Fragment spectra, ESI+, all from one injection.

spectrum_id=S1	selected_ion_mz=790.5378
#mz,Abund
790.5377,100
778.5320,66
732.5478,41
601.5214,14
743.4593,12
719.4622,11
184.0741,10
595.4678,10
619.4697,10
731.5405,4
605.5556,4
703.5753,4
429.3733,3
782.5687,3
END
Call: Best ion formula, uncertain: C45H77NO8P+. Confidence 0.64. tR 5.7 min.
Annotated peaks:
- m/z 790.5377 C45H77NO8P+ (precursor)
- m/z 732.5478 C44H77O6P+•
- m/z 731.5405 C44H76O6P+ (loss of CHNO2)
- m/z 719.4622 C41H68O8P+ (loss of C4H9N)
- m/z 601.5214 C39H69O4+ (loss of C6H8NO4P)
- m/z 429.3733 C29H49O2+
- m/z 184.0741 C5H15NO4P+

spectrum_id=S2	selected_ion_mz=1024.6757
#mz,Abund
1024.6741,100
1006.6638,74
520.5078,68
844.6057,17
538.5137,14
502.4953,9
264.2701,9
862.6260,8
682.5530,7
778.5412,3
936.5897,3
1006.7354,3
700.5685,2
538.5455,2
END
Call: Tentatively iGb3Cer d18:1/16:0, CCCCCCCCCCCCCC=CC(O)C(COC1OC(CO)C(OC2OC(CO)C(O)C(OC3OC(CO)C(O)C(O)C3O)C2O)C(O)C1O)NC(=O)CCCCCCCCCCCCCCC or a related isomer (C52H97NO18, [M+H]+). Likely class: Sphingolipids. Confidence 0.53. tR 5.7 min.
Annotated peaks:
- m/z 1024.6741 C52H98NO18+ (precursor)
- m/z 1006.6638 C52H96NO17+ (loss of H2O)
- m/z 862.6260 C46H88NO13+ (loss of C6H10O5)
- m/z 502.4953 C34H64NO+
- m/z 264.2701 C18H34N+
Chance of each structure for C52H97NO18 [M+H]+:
- CCCCCCCCCCCCCC=CC(O)C(COC1OC(CO)C(OC2OC(CO)C(OC3OC(CO)C(O)C(O)C3O)C(O)C2O)C(O)C1O)NC(=O)CCCCCCCCCCCCCCC: 27%
- iGb3Cer d18:1/16:0, CCCCCCCCCCCCCC=CC(O)C(COC1OC(CO)C(OC2OC(CO)C(O)C(OC3OC(CO)C(O)C(O)C3O)C2O)C(O)C1O)NC(=O)CCCCCCCCCCCCCCC: 7%
- CCCCCCCCCCCCCC=CC(O)C(COC1OC(COC2OC(COC3OC(CO)C(O)C(O)C3O)C(O)C(O)C2O)C(O)C(O)C1O)NC(=O)CCCCCCCCCCCCCCC: 4%
- none of these: 62%

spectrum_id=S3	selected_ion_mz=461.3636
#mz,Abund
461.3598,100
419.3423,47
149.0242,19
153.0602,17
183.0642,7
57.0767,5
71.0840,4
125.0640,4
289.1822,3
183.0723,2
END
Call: Composition C29H49O4+; not identified further. A better scan would help confirm this. tR 5.7 min.

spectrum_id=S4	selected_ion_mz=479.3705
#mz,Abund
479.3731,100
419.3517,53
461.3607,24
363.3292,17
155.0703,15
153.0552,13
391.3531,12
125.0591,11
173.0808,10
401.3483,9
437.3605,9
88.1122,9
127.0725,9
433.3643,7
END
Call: Likely formula C29H50O5 ([M+H]+, ion C29H51O5+). Confidence 0.79. tR 5.7 min.
Annotated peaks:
- m/z 479.3731 C29H51O5+ (precursor)
- m/z 461.3607 C29H49O4+ (loss of H2O)
- m/z 437.3605 C27H49O4+ (loss of C2H2O)
- m/z 419.3517 C27H47O3+ (loss of C2H4O2)
- m/z 173.0808 C8H13O4+
- m/z 155.0703 C8H11O3+
- m/z 153.0552 C8H9O3+
- m/z 125.0591 C7H9O2+

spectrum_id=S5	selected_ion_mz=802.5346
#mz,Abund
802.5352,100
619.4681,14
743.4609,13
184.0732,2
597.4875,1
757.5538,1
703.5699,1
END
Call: Likely the lipid PC 36:5 (C44H78NO8P, [M+Na]+). Confidence 0.86. tR 5.7 min.
Annotated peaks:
- m/z 802.5352 C44H78NNaO8P+ (precursor)
- m/z 743.4609 C41H69NaO8P+ (loss of C3H9N)

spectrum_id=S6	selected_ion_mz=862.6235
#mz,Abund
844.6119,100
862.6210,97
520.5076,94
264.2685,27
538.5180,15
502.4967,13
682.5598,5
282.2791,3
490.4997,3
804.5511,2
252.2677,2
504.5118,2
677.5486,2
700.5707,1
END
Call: Tentatively the lipid Hex2Cer 34:1;O2 (C46H87NO13, [M+H]+). Confidence 0.67. tR 5.9 min.
Annotated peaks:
- m/z 862.6210 C46H88NO13+ (precursor)
- m/z 844.6119 C46H86NO12+ (loss of H2O)
- m/z 682.5598 C40H76NO7+ (loss of C6H12O6)
- m/z 538.5180 C34H68NO3+
- m/z 520.5076 C34H66NO2+
- m/z 502.4967 C34H64NO+
- m/z 264.2685 C18H34N+

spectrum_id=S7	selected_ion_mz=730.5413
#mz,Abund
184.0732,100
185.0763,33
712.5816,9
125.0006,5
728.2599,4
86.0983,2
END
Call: Best ion formula, uncertain: C40H77NO8P+. Likely class: Glycerophospholipids. Confidence 0.77. tR 6.0 min.
Annotated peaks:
- m/z 184.0732 C5H15NO4P+
- m/z 125.0006 C2H6O4P+

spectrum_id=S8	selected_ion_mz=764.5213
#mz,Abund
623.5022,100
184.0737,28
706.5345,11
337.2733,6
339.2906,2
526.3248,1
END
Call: Composition C43H75NO8P+; not identified further. tR 6.0 min.

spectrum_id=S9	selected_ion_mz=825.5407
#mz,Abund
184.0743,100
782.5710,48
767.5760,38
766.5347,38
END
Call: Best ion formula, uncertain: C44H78N2O10P+. A better scan would help confirm this. tR 6.1 min.

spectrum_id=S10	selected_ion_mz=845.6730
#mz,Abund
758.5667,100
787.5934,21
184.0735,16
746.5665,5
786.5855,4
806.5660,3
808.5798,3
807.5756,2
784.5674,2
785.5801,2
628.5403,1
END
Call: Best ion formula, uncertain: C47H94N2O8P+. tR 6.3 min.
Annotated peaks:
- m/z 787.5934 C43H84N2O8P+ (loss of C4H10)
- m/z 758.5667 C42H81NO8P+ (loss of C5H13N)
- m/z 746.5665 C41H81NO8P+ (loss of C6H13N)
- m/z 184.0735 C5H15NO4P+

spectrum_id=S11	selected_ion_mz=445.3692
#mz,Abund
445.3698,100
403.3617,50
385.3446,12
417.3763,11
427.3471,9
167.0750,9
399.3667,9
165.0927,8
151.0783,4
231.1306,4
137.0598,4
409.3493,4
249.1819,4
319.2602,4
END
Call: Composition C29H49O3+; not identified further. A better scan would help confirm this. tR 6.4 min.

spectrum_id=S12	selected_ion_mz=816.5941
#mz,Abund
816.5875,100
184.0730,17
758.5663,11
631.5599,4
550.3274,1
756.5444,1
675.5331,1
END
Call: Likely formula C48H82NO7P ([M+H]+, ion C48H83NO7P+). Likely class: Glycerophospholipids. A better scan would help confirm this. Confidence 0.81. tR 6.5 min.
Annotated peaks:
- m/z 816.5875 C48H83NO7P+ (precursor)
- m/z 758.5663 C46H79O6P+•
- m/z 550.3274 C30H49NO6P+
- m/z 184.0730 C5H15NO4P+

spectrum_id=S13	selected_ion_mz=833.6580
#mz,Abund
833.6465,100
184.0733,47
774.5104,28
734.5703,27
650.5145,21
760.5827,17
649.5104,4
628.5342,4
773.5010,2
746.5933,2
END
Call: Tentatively the lipid SM 44:6;O2 (C49H89N2O6P, [M+H]+). A better scan would help confirm this. Confidence 0.68. tR 6.6 min.
Annotated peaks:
- m/z 833.6465 C49H90N2O6P+ (precursor)
- m/z 760.5827 C46H81O6P+•
- m/z 734.5703 C43H79N2O5P+•
- m/z 650.5145 C38H71N2O4P+•
- m/z 649.5104 C38H70N2O4P+ (loss of C11H20O2)
- m/z 184.0733 C5H15NO4P+

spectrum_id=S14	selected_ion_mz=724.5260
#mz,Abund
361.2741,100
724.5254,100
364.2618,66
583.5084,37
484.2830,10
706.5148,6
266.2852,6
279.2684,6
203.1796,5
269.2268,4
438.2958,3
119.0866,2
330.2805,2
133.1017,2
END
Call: Tentatively the lipid PE O-36:5 (C41H74NO7P, [M+H]+). Confidence 0.59. tR 6.6 min.
Annotated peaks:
- m/z 724.5254 C41H75NO7P+ (precursor)
- m/z 706.5148 C41H73NO6P+ (loss of H2O)
- m/z 583.5084 C39H67O3+ (loss of C2H8NO4P)
- m/z 484.2830 C25H43NO6P+
- m/z 361.2741 C23H37O3+
- m/z 279.2684 C19H35O+
- m/z 269.2268 C20H29+
- m/z 266.2852 C18H36N+
- m/z 203.1796 C15H23+

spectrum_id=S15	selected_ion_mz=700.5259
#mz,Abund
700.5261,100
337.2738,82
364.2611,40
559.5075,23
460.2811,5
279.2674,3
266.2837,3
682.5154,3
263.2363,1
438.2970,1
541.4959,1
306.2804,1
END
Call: Tentatively the lipid PE O-34:3 (C39H74NO7P, [M+H]+). Confidence 0.58. tR 6.7 min.
Annotated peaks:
- m/z 700.5261 C39H75NO7P+ (precursor)
- m/z 559.5075 C37H67O3+ (loss of C2H8NO4P)
- m/z 460.2811 C23H43NO6P+
- m/z 364.2611 C18H39NO4P+
- m/z 337.2738 C21H37O3+
- m/z 279.2674 C19H35O+
- m/z 266.2837 C18H36N+

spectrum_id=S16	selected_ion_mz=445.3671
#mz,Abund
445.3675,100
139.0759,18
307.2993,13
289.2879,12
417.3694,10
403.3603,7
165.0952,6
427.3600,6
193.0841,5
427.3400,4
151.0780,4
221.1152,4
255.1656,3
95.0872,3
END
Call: Composition C29H49O3+; not identified further. A better scan would help confirm this. Confidence 0.92. tR 6.7 min.
Annotated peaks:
- m/z 445.3675 C29H49O3+ (precursor)
- m/z 427.3600 C29H47O2+ (loss of H2O)
- m/z 403.3603 C27H47O2+ (loss of C2H2O)
- m/z 307.2993 C21H39O+ (loss of C8H10O2)
- m/z 289.2879 C21H37+ (loss of C8H12O3)
- m/z 139.0759 C8H11O2+
Chance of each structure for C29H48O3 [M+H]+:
- CC(=O)Oc1cc(C)c2c(c1)CCC(C)(CCCC(C)CCCC(C)CCCC(C)C)O2: 8%
- CC(=CCC1=C(C)C(=O)C2(C)OC2(C)C1=O)CCCC(C)CCCC(C)CCCC(C)C: 3%
- none of these: 89%

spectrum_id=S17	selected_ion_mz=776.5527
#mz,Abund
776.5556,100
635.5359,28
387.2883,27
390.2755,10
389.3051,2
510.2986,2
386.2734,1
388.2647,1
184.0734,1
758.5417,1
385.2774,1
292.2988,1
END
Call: Composition C45H79NO7P+; not identified further. Likely class: Glycerophospholipids. Confidence 0.99. tR 6.7 min.
Annotated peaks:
- m/z 776.5556 C45H79NO7P+ (precursor)
- m/z 510.2986 C27H45NO6P+
- m/z 390.2755 C20H41NO4P+
- m/z 389.3051 C25H41O3+
- m/z 388.2647 C27H34NO+
- m/z 387.2883 C25H39O3+
- m/z 184.0734 C5H15NO4P+

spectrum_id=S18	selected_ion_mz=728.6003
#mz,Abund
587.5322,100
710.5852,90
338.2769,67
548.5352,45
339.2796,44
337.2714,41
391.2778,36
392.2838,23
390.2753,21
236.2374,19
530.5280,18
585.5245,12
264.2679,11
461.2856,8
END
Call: Best ion formula, uncertain: C42H82NO8+. tR 6.8 min.

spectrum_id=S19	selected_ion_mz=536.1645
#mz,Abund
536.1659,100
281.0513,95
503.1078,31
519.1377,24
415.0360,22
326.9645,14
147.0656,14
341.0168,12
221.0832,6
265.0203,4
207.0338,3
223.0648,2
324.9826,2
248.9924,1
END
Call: Reads as siloxane background ion. Confidence 0.95. tR 6.8 min.

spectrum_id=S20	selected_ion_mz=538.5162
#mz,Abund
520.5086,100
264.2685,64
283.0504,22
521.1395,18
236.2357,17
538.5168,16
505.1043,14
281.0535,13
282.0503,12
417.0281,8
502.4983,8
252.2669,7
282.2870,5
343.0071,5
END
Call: Tentatively the lipid Cer 34:1;O2 (C34H67NO3, [M+H]+). A better scan would help confirm this. Confidence 0.62. tR 6.8 min.
Annotated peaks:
- m/z 538.5168 C34H68NO3+ (precursor)
- m/z 520.5086 C34H66NO2+ (loss of H2O)
- m/z 502.4983 C34H64NO+ (loss of 2 H2O)
- m/z 264.2685 C18H34N+

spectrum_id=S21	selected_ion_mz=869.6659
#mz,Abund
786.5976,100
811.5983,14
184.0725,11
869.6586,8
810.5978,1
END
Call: Best ion formula, uncertain: C47H95N2NaO8P+. Another ion of the same compound would help confirm this. Confidence 0.67. tR 6.9 min.
Annotated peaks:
- m/z 811.5983 C43H85N2NaO8P+ (loss of C4H10)

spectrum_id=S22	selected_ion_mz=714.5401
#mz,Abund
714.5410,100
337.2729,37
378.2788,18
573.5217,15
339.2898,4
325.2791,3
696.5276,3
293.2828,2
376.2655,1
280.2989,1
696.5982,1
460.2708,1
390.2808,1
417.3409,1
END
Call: Best ion formula, uncertain: C40H77NO7P+. tR 6.9 min.
Annotated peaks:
- m/z 714.5410 C40H77NO7P+ (precursor)
- m/z 573.5217 C38H69O3+ (loss of C2H8NO4P)
- m/z 376.2655 C26H34NO+
- m/z 339.2898 C21H39O3+
- m/z 337.2729 C21H37O3+
- m/z 293.2828 C20H37O+

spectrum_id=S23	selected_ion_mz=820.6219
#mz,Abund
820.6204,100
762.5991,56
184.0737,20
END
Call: Best ion formula, uncertain: C48H87NO7P+. A better scan would help confirm this. tR 7.1 min.

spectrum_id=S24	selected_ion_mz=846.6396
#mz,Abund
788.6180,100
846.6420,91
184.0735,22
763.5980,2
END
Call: Best ion formula, uncertain: C50H89NO7P+. A better scan would help confirm this. tR 7.2 min.

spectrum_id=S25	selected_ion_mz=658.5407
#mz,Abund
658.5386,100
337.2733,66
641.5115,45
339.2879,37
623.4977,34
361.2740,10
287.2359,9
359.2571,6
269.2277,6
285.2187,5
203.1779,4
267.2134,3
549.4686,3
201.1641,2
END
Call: Best ion formula, uncertain: C41H72NO5+. tR 7.2 min.
Annotated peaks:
- m/z 658.5386 C41H72NO5+ (precursor)
- m/z 641.5115 C41H69O5+ (loss of NH3)
- m/z 361.2740 C23H37O3+
- m/z 359.2571 C23H35O3+
- m/z 339.2879 C21H39O3+
- m/z 337.2733 C21H37O3+
- m/z 287.2359 C20H31O+
- m/z 269.2277 C20H29+

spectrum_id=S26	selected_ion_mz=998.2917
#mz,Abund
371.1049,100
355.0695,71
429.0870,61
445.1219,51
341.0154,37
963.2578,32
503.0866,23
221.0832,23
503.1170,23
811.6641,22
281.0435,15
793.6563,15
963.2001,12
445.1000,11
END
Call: Reads as siloxane background ion. Confidence 0.95. tR 7.2 min.

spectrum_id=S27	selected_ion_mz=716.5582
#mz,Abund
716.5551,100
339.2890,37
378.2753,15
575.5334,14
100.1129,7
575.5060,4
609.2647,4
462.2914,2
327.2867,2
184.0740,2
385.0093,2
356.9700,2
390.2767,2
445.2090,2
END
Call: Best ion formula, uncertain: C40H79NO7P+. Likely class: Glycerophospholipids. A better scan would help confirm this. Confidence 0.87. tR 7.3 min.
Annotated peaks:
- m/z 716.5551 C40H79NO7P+ (precursor)
- m/z 575.5060 C37H67O4+ (loss of C3H12NO3P)
- m/z 390.2767 C20H41NO4P+
- m/z 378.2753 C19H41NO4P+
- m/z 339.2890 C21H39O3+
- m/z 184.0740 C5H15NO4P+
- m/z 100.1129 C6H14N+

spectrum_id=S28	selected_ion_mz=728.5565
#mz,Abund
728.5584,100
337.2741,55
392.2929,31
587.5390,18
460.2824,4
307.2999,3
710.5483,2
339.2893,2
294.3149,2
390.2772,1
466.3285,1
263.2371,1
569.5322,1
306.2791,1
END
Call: Tentatively the lipid PE O-36:3 (C41H78NO7P, [M+H]+). Confidence 0.52. tR 7.3 min.
Annotated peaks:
- m/z 728.5584 C41H79NO7P+ (precursor)
- m/z 710.5483 C41H77NO6P+ (loss of H2O)
- m/z 587.5390 C39H71O3+ (loss of C2H8NO4P)
- m/z 460.2824 C23H43NO6P+
- m/z 337.2741 C21H37O3+
- m/z 307.2999 C21H39O+

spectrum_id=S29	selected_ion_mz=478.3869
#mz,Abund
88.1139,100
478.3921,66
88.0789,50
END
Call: Best ion formula, uncertain: C29H52NO4+. A better scan would help confirm this. tR 7.4 min.

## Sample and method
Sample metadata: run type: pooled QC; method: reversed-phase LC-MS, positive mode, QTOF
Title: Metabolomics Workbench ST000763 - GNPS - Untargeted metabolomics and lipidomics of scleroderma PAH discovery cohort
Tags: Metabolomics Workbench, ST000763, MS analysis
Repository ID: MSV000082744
